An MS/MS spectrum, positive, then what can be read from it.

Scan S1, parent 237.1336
220.0968 = 11
219.1504 = 19
219.1180 = 12
219.0286 = 18
201.0188 = 15
191.1042 = 7
177.0905 = 12
163.0754 = 7
160.0685 = 11
149.0966 = 8
145.1016 = 7
135.0805 = 6 (C9H11O+)
131.0858 = 7
120.0809 = 8
117.0547 = 9 (C5H9O3+)
107.0857 = 6 (C8H11+)
105.0700 = 6 (C8H9+)
99.0442 = 100 (C5H7O2+)
91.0543 = 7 (C7H7+)
89.0599 = 13 (C4H9O2+)
87.0444 = 21 (C4H7O2+)
81.0335 = 8 (C5H5O+)
Interpretation: Ion formula probably C10H21O6+. Estimated probability 0.52. Elutes at 205 s.

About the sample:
Source given for the study: environmental samples
Acquired on: Q Exactive
Setting: coral reef, Moorea
Extract: solid-phase extraction (PPL)
Material: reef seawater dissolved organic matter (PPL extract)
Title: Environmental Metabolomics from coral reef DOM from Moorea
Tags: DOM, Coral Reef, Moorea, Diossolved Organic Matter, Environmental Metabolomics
